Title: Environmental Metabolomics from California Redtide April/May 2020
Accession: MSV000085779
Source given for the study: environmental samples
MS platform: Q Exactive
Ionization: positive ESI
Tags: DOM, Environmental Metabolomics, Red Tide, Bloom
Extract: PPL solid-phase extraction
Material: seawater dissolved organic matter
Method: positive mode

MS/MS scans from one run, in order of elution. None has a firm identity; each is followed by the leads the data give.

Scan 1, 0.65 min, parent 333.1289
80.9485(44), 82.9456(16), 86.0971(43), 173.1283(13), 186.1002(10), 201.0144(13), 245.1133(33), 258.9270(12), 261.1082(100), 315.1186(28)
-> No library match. No formula scored well. Neutral losses: H2O to 315.1186. By mass alone: 86.0971 C5H12N+. Commonly read as 86.0971 (leucine or isoleucine immonium), though other structures fit.

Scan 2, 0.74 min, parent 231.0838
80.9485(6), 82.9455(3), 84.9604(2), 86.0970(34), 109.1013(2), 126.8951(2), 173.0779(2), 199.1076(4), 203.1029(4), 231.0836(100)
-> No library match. No formula scored well.

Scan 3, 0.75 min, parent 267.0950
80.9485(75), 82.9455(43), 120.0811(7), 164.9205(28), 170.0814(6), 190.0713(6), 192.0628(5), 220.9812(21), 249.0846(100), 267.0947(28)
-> Tentative composition C10H16N2NaO5+. Some main peaks are unassigned, so the spectrum may be mixed.

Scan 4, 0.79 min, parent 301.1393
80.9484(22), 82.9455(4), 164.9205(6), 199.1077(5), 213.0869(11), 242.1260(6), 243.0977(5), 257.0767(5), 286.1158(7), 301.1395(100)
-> Likely formula C13H20N2O6 ([M+H]+, ion C13H21N2O6+). Class: Carboxylic acids and derivatives.
Annotated peaks: m/z 301.1395 C13H21N2O6+ precursor; m/z 286.1158 C12H18N2O6+•; m/z 257.0767 C10H13N2O6+ (C3H8 lost); m/z 243.0977 C10H15N2O5+ (C3H6O lost); m/z 242.1260 C11H18N2O4+•; m/z 213.0869 C9H13N2O4+ (C4H8O2 lost); m/z 199.1077 C9H15N2O3+ (C4H6O3 lost)

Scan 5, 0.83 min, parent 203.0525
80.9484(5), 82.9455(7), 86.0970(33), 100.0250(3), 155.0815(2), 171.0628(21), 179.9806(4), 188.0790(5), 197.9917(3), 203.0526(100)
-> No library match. No formula scored well.

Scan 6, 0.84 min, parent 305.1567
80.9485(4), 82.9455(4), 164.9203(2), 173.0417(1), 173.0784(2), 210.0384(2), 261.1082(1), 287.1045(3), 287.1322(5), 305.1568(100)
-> Tentative composition C12H26NaO7+. This spectrum alone may not be enough to confirm it.

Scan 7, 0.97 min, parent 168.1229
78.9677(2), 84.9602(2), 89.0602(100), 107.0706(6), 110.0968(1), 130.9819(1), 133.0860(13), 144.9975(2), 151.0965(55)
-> Likely Triethylene glycol, OCCOCCOCCO (C6H14O4, [M+NH4]+). Class: Organooxygen compounds.
Annotated peaks: m/z 151.0965 C6H15O4+ (NH3 lost); m/z 107.0706 C4H11O3+ (*OCCOCCO); m/z 89.0602 C4H9O2+ (*CCOCCO)
Candidates for C6H14O4 [M+NH4]+, with the chance of each: Triethylene glycol, OCCOCCOCCO (80%); something else (20%)

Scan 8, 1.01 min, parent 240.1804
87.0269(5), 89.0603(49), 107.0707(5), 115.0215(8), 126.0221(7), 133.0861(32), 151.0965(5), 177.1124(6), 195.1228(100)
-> Likely 3,6,9,12-Tetraoxatetradecan-1-ol, CCOCCOCCOCCOCCO (C10H22O5, [M+NH4]+). Class: Organooxygen compounds.
Annotated peaks: m/z 195.1228 C8H19O5+ (C2H7N lost); m/z 177.1124 C8H17O4+ (C2H9NO lost); m/z 151.0965 C6H15O4+ (*OCCOCCOCCO); m/z 107.0707 C4H11O3+ (*OCCOCCO); m/z 89.0603 C4H9O2+ (C6H17NO3 lost)
Candidates for C10H22O5 [M+NH4]+, with the chance of each: 3,6,9,12-Tetraoxatetradecan-1-ol, CCOCCOCCOCCOCCO (72%); something else (28%)

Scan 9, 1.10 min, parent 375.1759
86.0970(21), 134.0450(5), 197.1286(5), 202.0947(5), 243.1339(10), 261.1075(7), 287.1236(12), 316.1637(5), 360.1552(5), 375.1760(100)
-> Tentative composition C16H27N2O8+.
Annotated peaks: m/z 375.1760 C16H27N2O8+ precursor; m/z 316.1637 C14H24N2O6+•; m/z 287.1236 C12H19N2O6+ (C4H8O2 lost); m/z 243.1339 C11H19N2O4+ (C5H8O4 lost); m/z 197.1286 C10H17N2O2+ (C6H10O6 lost); m/z 134.0450 C4H8NO4+; m/z 86.0970 C5H12N+

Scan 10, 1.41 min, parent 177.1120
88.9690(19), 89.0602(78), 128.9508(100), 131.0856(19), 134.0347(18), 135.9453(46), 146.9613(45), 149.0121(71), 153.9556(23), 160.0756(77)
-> Composition C8H17O4+; not identified further. Some main peaks are unassigned, so the spectrum may be mixed.

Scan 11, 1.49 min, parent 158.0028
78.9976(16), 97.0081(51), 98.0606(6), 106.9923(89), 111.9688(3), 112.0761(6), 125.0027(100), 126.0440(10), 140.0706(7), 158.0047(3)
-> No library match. No formula scored well.

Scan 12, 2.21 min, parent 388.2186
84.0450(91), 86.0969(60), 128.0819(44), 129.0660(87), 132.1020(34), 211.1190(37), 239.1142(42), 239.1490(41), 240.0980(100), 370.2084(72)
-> Tentatively Gln-Gln-Ile, CCC(C)C(NC(=O)C(CCC(N)=O)NC(=O)C(N)CCC(N)=O)C(=O)O or a related isomer (C16H29N5O6, [M+H]+).
Annotated peaks: m/z 370.2084 C16H28N5O5+ (H2O lost); m/z 240.0980 C10H14N3O4+ (C6H16N2O2 lost); m/z 239.1490 C10H23O6+ (C6H7N5 lost); m/z 239.1142 C10H15N4O3+ (C6H15NO3 lost); m/z 211.1190 C9H15N4O2+ (C7H15NO4 lost); m/z 132.1020 C6H14NO2+; m/z 129.0660 C5H9N2O2+; m/z 128.0819 C5H10N3O+; m/z 86.0969 C5H12N+; m/z 84.0450 C4H6NO+
Candidates for C16H29N5O6 [M+H]+, with the chance of each: Gln-Gln-Leu, CC(C)CC(NC(=O)C(CCC(N)=O)NC(=O)C(N)CCC(N)=O)C(=O)O (28%); Gln-Gln-Ile, CCC(C)C(NC(=O)C(CCC(N)=O)NC(=O)C(N)CCC(N)=O)C(=O)O (15%); something else (57%)

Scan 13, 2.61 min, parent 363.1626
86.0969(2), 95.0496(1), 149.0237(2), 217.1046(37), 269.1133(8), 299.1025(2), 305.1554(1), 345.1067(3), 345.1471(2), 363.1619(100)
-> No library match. No formula scored well. Neutral losses: C6H10O4 to 217.1046. By mass alone: 86.0969 C5H12N+.

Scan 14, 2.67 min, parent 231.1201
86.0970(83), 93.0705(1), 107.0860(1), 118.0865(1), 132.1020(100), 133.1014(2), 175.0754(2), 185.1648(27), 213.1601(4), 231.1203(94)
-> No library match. No formula scored well.

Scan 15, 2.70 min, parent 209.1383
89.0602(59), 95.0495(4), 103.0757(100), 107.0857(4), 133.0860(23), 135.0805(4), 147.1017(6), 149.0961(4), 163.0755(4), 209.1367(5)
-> Likely COCCOCCOCCOCCO (C9H20O5, [M+H]+). Class: Organooxygen compounds.
Annotated peaks: m/z 209.1367 C9H21O5+ precursor; m/z 147.1017 C7H15O3+ (*CCOCCOCCOC); m/z 103.0757 C5H11O2+ (*CCOCCOC); m/z 95.0495 C6H7O+ (C3H14O4 lost); m/z 89.0602 C4H9O2+ (C5H12O3 lost)
Candidates for C9H20O5 [M+H]+, with the chance of each: COCCOCCOCCOCCO (80%); something else (20%)

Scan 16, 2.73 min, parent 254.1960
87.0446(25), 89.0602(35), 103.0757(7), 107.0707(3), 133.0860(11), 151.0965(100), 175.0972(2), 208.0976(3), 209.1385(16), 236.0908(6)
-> Tentative composition C11H28NO5+.
Annotated peaks: m/z 209.1385 C9H21O5+ (C2H7N lost); m/z 151.0965 C6H15O4+ (C5H13NO lost); m/z 103.0757 C5H11O2+ (C6H17NO3 lost); m/z 89.0602 C4H9O2+ (C7H19NO3 lost); m/z 87.0446 C4H7O2+ (C7H21NO3 lost)

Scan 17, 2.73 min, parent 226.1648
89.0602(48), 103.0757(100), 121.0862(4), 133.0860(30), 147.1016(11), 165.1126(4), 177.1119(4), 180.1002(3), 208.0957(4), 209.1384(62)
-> Likely COCCOCCOCCOCCO (C9H20O5, [M+NH4]+). Class: Organooxygen compounds.
Annotated peaks: m/z 209.1384 C9H21O5+ (NH3 lost); m/z 147.1016 C7H15O3+ (*CCOCCOCCOC); m/z 103.0757 C5H11O2+ (*CCOCCOC); m/z 89.0602 C4H9O2+ (C5H15NO3 lost)
Candidates for C9H20O5 [M+NH4]+, with the chance of each: COCCOCCOCCOCCO (71%); something else (29%)

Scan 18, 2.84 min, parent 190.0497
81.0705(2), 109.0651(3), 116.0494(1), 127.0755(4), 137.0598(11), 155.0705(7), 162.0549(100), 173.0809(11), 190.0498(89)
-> [M+H]+ of C10H7NO3; best candidate, uncertain: Kynurenic acid, O=C(O)c1cc(=O)c2ccccc2[nH]1.
Annotated peaks: m/z 190.0498 C10H8NO3+ precursor; m/z 162.0549 C9H8NO2+ (CO lost)
Candidates for C10H7NO3 [M+H]+, with the chance of each: Kynurenic acid, O=C(O)c1cc(=O)c2ccccc2[nH]1 (63%); 8-hydroxy-2-quinolinecarboxylic acid, O=C(O)c1ccc2cccc(O)c2n1 (6%); something else (31%)

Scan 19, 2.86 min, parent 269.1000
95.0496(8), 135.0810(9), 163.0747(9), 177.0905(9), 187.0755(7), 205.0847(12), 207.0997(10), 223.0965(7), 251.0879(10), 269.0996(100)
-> Tentative composition C11H18NaO6+. This scan alone may not settle the call.
Annotated peaks: m/z 269.0996 C11H18NaO6+ precursor; m/z 207.0997 C10H16NaO3+ (CH2O3 lost); m/z 205.0847 C10H14NaO3+ (CH2O2 + H2O lost); m/z 177.0905 C11H13O2+ (H5NaO4 lost); m/z 163.0747 C10H11O2+ (CH7NaO4 lost); m/z 95.0496 C6H7O+ (C5H11NaO5 lost)

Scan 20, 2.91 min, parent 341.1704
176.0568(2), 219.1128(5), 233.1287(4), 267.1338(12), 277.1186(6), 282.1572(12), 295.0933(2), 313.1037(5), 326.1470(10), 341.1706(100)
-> Likely metal adduct ion.

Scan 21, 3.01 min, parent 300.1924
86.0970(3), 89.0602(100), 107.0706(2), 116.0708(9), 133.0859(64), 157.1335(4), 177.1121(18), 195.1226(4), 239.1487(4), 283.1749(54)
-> Likely formula C14H25N3O4 ([M+H]+, ion C14H26N3O4+).
Annotated peaks: m/z 116.0708 C5H10NO2+ (C9H16N2O2 lost)

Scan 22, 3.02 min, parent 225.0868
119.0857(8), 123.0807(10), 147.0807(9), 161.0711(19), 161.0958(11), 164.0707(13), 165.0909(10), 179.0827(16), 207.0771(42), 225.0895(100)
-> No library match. No formula scored well. Neutral losses: H2O to 207.0771, CH2O2 to 179.0827, CH2O2 + H2O to 161.0711. By mass alone: 123.0807 C8H11O+, 119.0857 C9H11+.

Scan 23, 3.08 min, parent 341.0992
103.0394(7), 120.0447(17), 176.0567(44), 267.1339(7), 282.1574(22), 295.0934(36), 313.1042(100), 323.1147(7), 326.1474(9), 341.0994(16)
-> [M+H]+ of C15H12N6O4; best candidate, uncertain: Nc1nc2ncc(CN(C=O)c3ccc(C(=O)O)cc3)nc2c(=O)[nH]1.
Annotated peaks: m/z 341.0994 C15H13N6O4+ precursor; m/z 313.1042 C14H13N6O3+ (CO lost); m/z 295.0934 C14H11N6O2+ (CH2O2 lost); m/z 176.0567 C7H6N5O+ (C8H7NO3 lost); m/z 120.0447 C7H6NO+; m/z 103.0394 C4H7O3+
Candidates for C15H12N6O4 [M+H]+, with the chance of each: Nc1nc2ncc(CN(C=O)c3ccc(C(=O)O)cc3)nc2c(=O)[nH]1 (52%); Nc1nc2ncc(CNc3ccc(C(=O)C(=O)O)cc3)nc2c(=O)[nH]1 (5%); something else (43%)

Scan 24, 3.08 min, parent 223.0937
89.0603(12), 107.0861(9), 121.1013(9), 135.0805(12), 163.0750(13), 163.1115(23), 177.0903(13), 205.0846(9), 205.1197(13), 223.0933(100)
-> Tentative composition C10H16NaO4+.
Annotated peaks: m/z 223.0933 C10H16NaO4+ precursor; m/z 205.0846 C10H14NaO3+ (H2O lost); m/z 163.0750 C10H11O2+ (H5NaO2 lost); m/z 107.0861 C8H11+ (C2H5NaO4 lost); m/z 89.0603 C4H9O2+ (C6H7NaO2 lost)

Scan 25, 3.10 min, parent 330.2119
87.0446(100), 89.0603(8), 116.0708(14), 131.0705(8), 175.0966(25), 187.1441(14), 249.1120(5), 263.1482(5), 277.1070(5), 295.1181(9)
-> Tentative composition C13H32NO8+. Another ion of the same compound would help confirm this.
Annotated peaks: m/z 175.0966 C8H15O4+ (C5H17NO4 lost); m/z 131.0705 C6H11O3+ (C7H21NO5 lost); m/z 116.0708 C5H10NO2+; m/z 89.0603 C4H9O2+; m/z 87.0446 C4H7O2+

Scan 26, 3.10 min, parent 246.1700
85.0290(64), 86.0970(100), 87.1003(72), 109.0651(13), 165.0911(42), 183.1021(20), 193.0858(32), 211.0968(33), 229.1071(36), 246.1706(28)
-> Tentative composition C12H24NO4+.
Annotated peaks: m/z 246.1706 C12H24NO4+ precursor; m/z 183.1021 C10H15O3+ (C2H9NO lost); m/z 165.0911 C10H13O2+ (C2H11NO2 lost); m/z 109.0651 C7H9O+ (C5H15NO3 lost); m/z 86.0970 C5H12N+ (C7H12O4 lost); m/z 85.0290 C4H5O2+ (C8H19NO2 lost)

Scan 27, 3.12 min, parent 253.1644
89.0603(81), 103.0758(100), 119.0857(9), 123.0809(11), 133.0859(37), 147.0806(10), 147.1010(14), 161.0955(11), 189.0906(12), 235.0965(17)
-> Likely formula C11H24O6 ([M+H]+, ion C11H25O6+). Class: Organooxygen compounds. This scan alone may not settle the call.
Annotated peaks: m/z 147.1010 C7H15O3+ (C4H10O3 lost); m/z 123.0809 C8H11O+ (C3H14O5 lost); m/z 119.0857 C9H11+ (C2H14O6 lost); m/z 103.0758 C5H11O2+ (C6H14O4 lost); m/z 89.0603 C4H9O2+ (C7H16O4 lost)

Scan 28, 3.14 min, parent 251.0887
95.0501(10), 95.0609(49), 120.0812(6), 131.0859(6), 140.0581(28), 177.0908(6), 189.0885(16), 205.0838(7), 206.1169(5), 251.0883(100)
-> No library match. No formula scored well. Neutral losses: CH2O2 to 205.0838.

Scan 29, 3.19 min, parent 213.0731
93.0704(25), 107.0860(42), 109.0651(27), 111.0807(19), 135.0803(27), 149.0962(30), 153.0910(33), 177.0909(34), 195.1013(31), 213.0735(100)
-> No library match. No formula scored well. By mass alone: 111.0807 C7H11O+.

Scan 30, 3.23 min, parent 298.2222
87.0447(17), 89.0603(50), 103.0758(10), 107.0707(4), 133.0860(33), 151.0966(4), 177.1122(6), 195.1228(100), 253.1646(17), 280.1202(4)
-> Tentative composition C13H32NO6+.
Annotated peaks: m/z 253.1646 C11H25O6+ (C2H7N lost); m/z 195.1228 C8H19O5+ (C5H13NO lost); m/z 151.0966 C6H15O4+ (C7H17NO2 lost); m/z 103.0758 C5H11O2+ (C8H21NO4 lost); m/z 89.0603 C4H9O2+; m/z 87.0447 C4H7O2+

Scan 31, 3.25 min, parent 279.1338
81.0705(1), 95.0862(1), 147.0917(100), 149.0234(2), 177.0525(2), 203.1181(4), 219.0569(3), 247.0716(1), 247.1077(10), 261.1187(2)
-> [M+H]+ of C14H18N2O4; best candidate, uncertain: alpha-ribazole, Cc1cc2ncn(C3OC(CO)C(O)C3O)c2cc1C. Class: Nucleoside and nucleotide analogues.
Annotated peaks: m/z 247.1077 C13H15N2O3+ (CH4O lost); m/z 147.0917 C9H11N2+ (C5H8O4 lost)
Candidates for C14H18N2O4 [M+H]+, with the chance of each: alpha-ribazole, Cc1cc2ncn(C3OC(CO)C(O)C3O)c2cc1C (69%); something else (31%)

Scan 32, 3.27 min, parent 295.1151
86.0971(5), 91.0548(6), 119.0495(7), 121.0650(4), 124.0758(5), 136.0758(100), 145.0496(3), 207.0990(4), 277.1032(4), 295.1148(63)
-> Tentative composition C11H15N6O4+. This scan alone may not settle the call.
Annotated peaks: m/z 295.1148 C11H15N6O4+ precursor; m/z 207.0990 C8H11N6O+ (C3H4O3 lost); m/z 136.0758 C8H10NO+ (C3H5N5O3 lost); m/z 124.0758 C7H10NO+ (C4H5N5O3 lost); m/z 91.0548 C7H7+; m/z 86.0971 C5H12N+

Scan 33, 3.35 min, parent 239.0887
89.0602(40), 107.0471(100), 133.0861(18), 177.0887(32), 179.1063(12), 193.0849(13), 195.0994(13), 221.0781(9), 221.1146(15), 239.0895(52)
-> Likely formula C10H16O5 ([M+Na]+, ion C10H16NaO5+).
Annotated peaks: m/z 239.0895 C10H16NaO5+ precursor; m/z 221.0781 C10H14NaO4+ (H2O lost); m/z 195.0994 C9H16NaO3+ (CO2 lost); m/z 177.0887 C9H14NaO2+ (CH2O3 lost); m/z 107.0471 C5H8NaO+ (C5H8O4 lost); m/z 89.0602 C4H9O2+ (C6H7NaO3 lost)

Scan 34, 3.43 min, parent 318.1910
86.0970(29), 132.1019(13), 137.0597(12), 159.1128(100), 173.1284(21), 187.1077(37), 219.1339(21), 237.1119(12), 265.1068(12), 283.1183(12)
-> Tentative composition C16H24N5O2+. This spectrum alone may not be enough to confirm it.
Annotated peaks: m/z 173.1284 C8H17N2O2+ (C8H7N3 lost); m/z 159.1128 C7H15N2O2+ (C9H9N3 lost); m/z 137.0597 C8H9O2+ (C8H15N5 lost); m/z 132.1019 C6H14NO2+ (C10H10N4 lost); m/z 86.0970 C5H12N+
